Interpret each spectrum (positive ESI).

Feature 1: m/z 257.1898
{"mz": [55.0553,57.0709,60.0818,67.0552,69.0708,81.0706,91.0549,95.0860,105.0704,107.0862,119.0857,130.9817,131.0857,142.0778,143.0855,145.1011,157.1015,159.1168], "RelativeIntensity": [41,60,100,43,36,45,54,34,71,37,50,36,60,41,47,46,43,72], "annotation": ["C4H7+","C4H9+","","C5H7+","C5H9+","C6H9+","C7H7+","C7H11+","C8H9+","C8H11+","C9H11+","","C10H11+","C11H10+•","C11H11+","C11H13+","C12H13+",""]}
Ion formula C18H25O+; adduct and structure open. Another ion of the same compound would help confirm this. tR 7.9 min.

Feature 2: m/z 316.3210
{"mz": [57.0709,67.0552,70.0661,71.0864,81.0707,88.0764,91.0549,93.0705,105.0703,106.0867,107.0856,109.0651,109.1019,119.0859,131.0857,133.1012,145.1009,156.0934], "RelativeIntensity": [94,19,69,41,24,100,24,24,54,59,23,16,20,54,16,24,16,27], "annotation": ["C4H9+","C5H7+","","C5H11+","C6H9+","","","C7H9+","","","C8H11+","","C8H13+","","","","",""]}
Best ion formula, uncertain: C19H42NO2+. This scan alone may not settle the call. tR 8.0 min.

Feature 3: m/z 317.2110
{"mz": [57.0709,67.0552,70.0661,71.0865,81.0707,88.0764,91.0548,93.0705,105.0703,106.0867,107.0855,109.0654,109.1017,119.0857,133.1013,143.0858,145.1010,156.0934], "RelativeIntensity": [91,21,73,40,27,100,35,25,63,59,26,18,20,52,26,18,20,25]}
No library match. No formula scored well. By mass alone: 119.0857 C9H11+, 109.1017 C8H13+, 109.0654 C7H9O+, 106.0867 C4H12NO2+, 105.0703 C8H9+, 93.0705 C7H9+, 91.0548 C7H7+, 88.0764 C4H10NO+, 81.0707 C6H9+, 71.0865 C5H11+, 70.0661 C4H8N+. tR 8.0 min.

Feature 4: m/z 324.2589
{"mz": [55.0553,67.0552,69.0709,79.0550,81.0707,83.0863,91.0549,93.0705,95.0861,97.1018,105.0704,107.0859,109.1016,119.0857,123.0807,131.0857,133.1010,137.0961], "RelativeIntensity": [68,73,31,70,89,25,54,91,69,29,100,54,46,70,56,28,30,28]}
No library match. No formula scored well. By mass alone: 123.0807 C8H11O+, 119.0857 C9H11+, 109.1016 C8H13+, 107.0859 C8H11+, 105.0704 C8H9+, 97.1018 C7H13+, 95.0861 C7H11+, 93.0705 C7H9+, 91.0549 C7H7+, 83.0863 C6H11+, 81.0707 C6H9+, 79.0550 C6H7+. tR 8.0 min.

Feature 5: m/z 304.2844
{"mz": [55.0553,56.0505,57.0709,58.0662,67.0552,74.0609,79.0551,81.0706,88.0764,91.0550,93.0706,95.0862,105.0703,107.0860,117.0703,119.0857,131.0858,256.2634], "RelativeIntensity": [20,29,27,16,34,16,37,34,100,51,32,17,44,22,18,41,21,23], "annotation": ["C4H7+","C3H6N+","C4H9+","C3H8N+","C5H7+","C3H8NO+","C6H7+","C6H9+","C4H10NO+","C7H7+","C7H9+","C7H11+","C8H9+","C8H11+","","C9H11+","",""]}
Best ion formula, uncertain: C17H38NO3+. This scan alone may not settle the call. tR 8.0 min.
Structure candidates for C17H37NO3 [M+H]+, most likely first: 42% N,N-bis(2-hydroxyethyl)tridecan-1-amine oxide, CCCCCCCCCCCCC[N+]([O-])(CCO)CCO; 58% none of these

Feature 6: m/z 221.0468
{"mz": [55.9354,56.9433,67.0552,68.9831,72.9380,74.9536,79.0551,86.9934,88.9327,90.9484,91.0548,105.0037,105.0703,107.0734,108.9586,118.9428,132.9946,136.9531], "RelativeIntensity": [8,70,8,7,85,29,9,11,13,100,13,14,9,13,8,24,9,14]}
Likely inorganic or metal-containing ion. tR 8.0 min.

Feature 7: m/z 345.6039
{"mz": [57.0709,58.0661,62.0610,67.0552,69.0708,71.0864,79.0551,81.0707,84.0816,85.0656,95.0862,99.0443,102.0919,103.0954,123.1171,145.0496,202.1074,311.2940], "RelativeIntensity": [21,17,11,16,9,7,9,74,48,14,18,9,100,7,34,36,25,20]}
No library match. No formula scored well. By mass alone: 123.1171 C9H15+, 102.0919 C5H12NO+, 99.0443 C5H7O2+, 95.0862 C7H11+, 85.0656 C5H9O+, 84.0816 C5H10N+, 81.0707 C6H9+, 79.0551 C6H7+, 71.0864 C5H11+, 69.0708 C5H9+. tR 8.0 min.

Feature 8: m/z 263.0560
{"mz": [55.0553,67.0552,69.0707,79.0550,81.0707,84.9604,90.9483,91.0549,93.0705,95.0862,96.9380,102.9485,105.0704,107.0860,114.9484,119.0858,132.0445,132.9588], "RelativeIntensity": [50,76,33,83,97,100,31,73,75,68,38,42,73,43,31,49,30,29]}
Likely inorganic or metal-containing ion. This scan alone may not settle the call. tR 8.0 min.

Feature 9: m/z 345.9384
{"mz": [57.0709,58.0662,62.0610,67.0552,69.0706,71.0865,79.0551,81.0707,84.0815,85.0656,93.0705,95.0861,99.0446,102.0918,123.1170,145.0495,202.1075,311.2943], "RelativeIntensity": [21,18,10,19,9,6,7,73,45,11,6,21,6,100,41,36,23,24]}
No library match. No formula scored well. By mass alone: 102.0918 C5H12NO+, 99.0446 C5H7O2+, 95.0861 C7H11+, 93.0705 C7H9+, 85.0656 C5H9O+, 84.0815 C5H10N+, 81.0707 C6H9+, 79.0551 C6H7+, 71.0865 C5H11+, 69.0706 C5H9+. tR 8.1 min.

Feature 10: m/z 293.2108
{"mz": [55.0553,55.9354,67.0552,69.0708,70.9588,72.9380,79.0551,81.0707,85.0655,90.9484,91.0550,93.0705,95.0862,105.0703,107.0859,119.0858,130.9790,148.9895], "RelativeIntensity": [42,52,72,26,40,97,43,62,54,81,36,37,37,40,28,24,100,78], "annotation": ["C4H7+","","C5H7+","C5H9+","","","C6H7+","C6H9+","C5H9O+","","C7H7+","C7H9+","C7H11+","C8H9+","C8H11+","C9H11+","",""]}
Ion formula C18H29O3+; adduct and structure open. tR 8.1 min.

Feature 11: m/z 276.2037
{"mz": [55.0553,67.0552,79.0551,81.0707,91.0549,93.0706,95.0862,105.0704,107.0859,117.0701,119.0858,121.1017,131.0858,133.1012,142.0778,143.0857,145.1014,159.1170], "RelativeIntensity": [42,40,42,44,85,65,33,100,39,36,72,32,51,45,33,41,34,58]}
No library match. No formula scored well. By mass alone: 121.1017 C9H13+, 107.0859 C8H11+, 95.0862 C7H11+, 93.0706 C7H9+, 81.0707 C6H9+, 79.0551 C6H7+. tR 8.1 min.

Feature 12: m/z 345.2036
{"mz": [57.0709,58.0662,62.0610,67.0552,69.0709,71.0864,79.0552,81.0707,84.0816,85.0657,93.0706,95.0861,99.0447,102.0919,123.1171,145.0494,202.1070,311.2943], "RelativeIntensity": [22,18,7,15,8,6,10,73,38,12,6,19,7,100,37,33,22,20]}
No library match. No formula scored well. By mass alone: 123.1171 C9H15+, 102.0919 C5H12NO+, 99.0447 C5H7O2+, 95.0861 C7H11+, 93.0706 C7H9+, 85.0657 C5H9O+, 84.0816 C5H10N+, 81.0707 C6H9+, 79.0552 C6H7+, 71.0864 C5H11+. tR 8.1 min.

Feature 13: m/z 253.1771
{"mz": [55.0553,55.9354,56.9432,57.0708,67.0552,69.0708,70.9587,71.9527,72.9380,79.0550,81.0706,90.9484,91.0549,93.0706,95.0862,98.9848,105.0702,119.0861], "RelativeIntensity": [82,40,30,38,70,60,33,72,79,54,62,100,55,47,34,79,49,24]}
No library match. No formula scored well. By mass alone: 69.0708 C5H9+. tR 8.1 min.

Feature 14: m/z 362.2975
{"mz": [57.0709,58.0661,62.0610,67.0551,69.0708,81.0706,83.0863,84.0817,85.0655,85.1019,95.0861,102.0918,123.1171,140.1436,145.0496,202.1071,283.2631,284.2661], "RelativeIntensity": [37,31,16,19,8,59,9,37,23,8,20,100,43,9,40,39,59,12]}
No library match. No formula scored well. By mass alone: 123.1171 C9H15+, 102.0918 C5H12NO+, 95.0861 C7H11+, 85.1019 C6H13+, 85.0655 C5H9O+, 84.0817 C5H10N+, 83.0863 C6H11+, 81.0706 C6H9+, 67.0551 C5H7+. tR 8.2 min.

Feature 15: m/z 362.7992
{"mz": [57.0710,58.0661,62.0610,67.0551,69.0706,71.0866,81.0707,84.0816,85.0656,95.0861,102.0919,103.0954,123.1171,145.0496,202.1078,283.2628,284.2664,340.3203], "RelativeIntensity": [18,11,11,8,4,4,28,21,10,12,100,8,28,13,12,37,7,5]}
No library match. No formula scored well. By mass alone: 102.0919 C5H12NO+, 95.0861 C7H11+, 85.0656 C5H9O+, 84.0816 C5H10N+, 81.0707 C6H9+, 67.0551 C5H7+. tR 8.2 min.

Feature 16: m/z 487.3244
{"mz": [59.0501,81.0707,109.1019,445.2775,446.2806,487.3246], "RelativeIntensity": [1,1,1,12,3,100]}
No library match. No formula scored well. By mass alone: 109.1019 C8H13+, 81.0707 C6H9+. tR 8.3 min.

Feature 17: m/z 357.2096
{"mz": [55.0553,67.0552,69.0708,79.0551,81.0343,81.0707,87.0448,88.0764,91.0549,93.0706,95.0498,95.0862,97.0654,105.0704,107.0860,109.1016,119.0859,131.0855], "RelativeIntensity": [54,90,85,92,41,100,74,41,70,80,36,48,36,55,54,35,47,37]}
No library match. No formula scored well. By mass alone: 119.0859 C9H11+, 109.1016 C8H13+, 107.0860 C8H11+, 105.0704 C8H9+, 97.0654 C6H9O+, 95.0862 C7H11+, 95.0498 C6H7O+, 93.0706 C7H9+, 91.0549 C7H7+, 88.0764 C4H10NO+, 87.0448 C4H7O2+, 81.0707 C6H9+, 81.0343 C5H5O+, 79.0551 C6H7+. tR 8.3 min.

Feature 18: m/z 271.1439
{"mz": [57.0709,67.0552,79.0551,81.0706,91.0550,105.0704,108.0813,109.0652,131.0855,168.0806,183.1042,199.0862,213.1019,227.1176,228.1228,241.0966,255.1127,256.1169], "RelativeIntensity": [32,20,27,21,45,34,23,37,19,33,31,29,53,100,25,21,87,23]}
Best ion formula, uncertain: C16H19N2O2+. The call may need more than this one scan. tR 8.3 min.

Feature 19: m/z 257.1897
{"mz": [55.0553,57.0709,60.0818,67.0552,69.0708,79.0550,81.0707,91.0548,93.0705,95.0861,105.0704,107.0859,119.0857,142.0775,143.0858,145.1010,157.1011,159.1169], "RelativeIntensity": [35,48,100,43,46,33,36,41,33,33,71,33,39,40,36,39,31,46], "annotation": ["C4H7+","C4H9+","","C5H7+","C5H9+","C6H7+","C6H9+","C7H7+","C7H9+","C7H11+","C8H9+","C8H11+","C9H11+","","C11H11+","","","C12H15+ (loss of C6H10O)"]}
Ion formula C18H25O+; adduct and structure open. Another ion of the same compound would help confirm this. tR 8.3 min.

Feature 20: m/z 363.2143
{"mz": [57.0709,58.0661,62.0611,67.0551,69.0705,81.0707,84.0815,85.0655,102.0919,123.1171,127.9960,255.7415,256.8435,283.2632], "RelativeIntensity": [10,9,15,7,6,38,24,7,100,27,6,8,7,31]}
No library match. No formula scored well. By mass alone: 102.0919 C5H12NO+, 85.0655 C5H9O+, 84.0815 C5H10N+, 81.0707 C6H9+, 69.0705 C5H9+, 67.0551 C5H7+. tR 8.4 min.

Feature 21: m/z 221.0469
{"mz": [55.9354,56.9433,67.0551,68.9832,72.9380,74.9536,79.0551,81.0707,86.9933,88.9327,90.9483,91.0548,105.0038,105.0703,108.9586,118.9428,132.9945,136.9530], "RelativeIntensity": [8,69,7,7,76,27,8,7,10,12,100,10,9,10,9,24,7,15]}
Likely inorganic or metal-containing ion. tR 8.4 min.

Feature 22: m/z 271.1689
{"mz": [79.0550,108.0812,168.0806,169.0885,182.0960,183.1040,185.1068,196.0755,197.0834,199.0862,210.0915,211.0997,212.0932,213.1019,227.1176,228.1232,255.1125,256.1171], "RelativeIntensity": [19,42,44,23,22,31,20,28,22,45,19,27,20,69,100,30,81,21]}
Best ion formula, uncertain: C18H23O2+. This scan alone may not settle the call. Some main peaks are unassigned, so the spectrum may be mixed. tR 8.4 min.

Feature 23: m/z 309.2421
{"mz": [55.0189,55.0553,67.0552,69.0708,71.0864,79.0550,81.0342,81.0706,83.0499,83.0863,91.0549,93.0704,95.0498,95.0861,97.0653,105.0703,107.0858,119.0856], "RelativeIntensity": [24,69,100,49,34,78,30,94,25,23,54,67,29,43,23,41,40,27], "annotation": ["C3H3O+","C4H7+","C5H7+","C5H9+","C5H11+","C6H7+","C5H5O+","C6H9+","C5H7O+","C6H11+","C7H7+","C7H9+","C6H7O+","C7H11+","C6H9O+","C8H9+","C8H11+","C9H11+"]}
A weak lead: MG 16:2, C19H34O4, [M+H-H2O]+. tR 8.4 min.

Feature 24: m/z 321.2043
{"mz": [55.0553,57.0346,67.0552,69.0709,79.0551,81.0706,83.0863,91.0549,93.0705,105.0704,107.0860,109.1019,119.0859,121.1014,135.0804,203.1432,219.1742,220.1781], "RelativeIntensity": [33,22,30,23,34,32,15,30,27,23,27,15,17,17,15,48,100,19], "annotation": ["C4H7+","C3H5O+","C5H7+","C5H9+","C6H7+","C6H9+","C6H11+","C7H7+","C7H9+","C8H9+","C8H11+","C8H13+","C9H11+","C9H13+","C9H11O+","","",""]}
Ion C19H29O4+, likely [M+H]+ of C19H28O4; structure open. tR 8.4 min.

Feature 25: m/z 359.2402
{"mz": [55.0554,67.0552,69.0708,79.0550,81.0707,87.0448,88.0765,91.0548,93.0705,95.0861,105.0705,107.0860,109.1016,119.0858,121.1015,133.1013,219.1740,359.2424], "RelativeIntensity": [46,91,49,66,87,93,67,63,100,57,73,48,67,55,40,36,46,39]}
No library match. No formula scored well. By mass alone: 121.1015 C9H13+, 119.0858 C9H11+, 109.1016 C8H13+, 107.0860 C8H11+, 105.0705 C8H9+, 95.0861 C7H11+, 93.0705 C7H9+, 91.0548 C7H7+, 88.0765 C4H10NO+, 87.0448 C4H7O2+, 81.0707 C6H9+, 79.0550 C6H7+, 69.0708 C5H9+. tR 8.5 min.

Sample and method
Organism: Desmonostoc muscorum
Mass spectrometer: Q Exactive Focus
Preparation in this study: SPE fractionation with n-hexane, ethyl acetate and methanol; analysed on a Q Exactive Focus.
Sample metadata: strain: LEGE 12446; material: cyanobacterial biomass extract; method: Q Exactive Focus
Title: Desmonostoc muscorum LEGE 12446
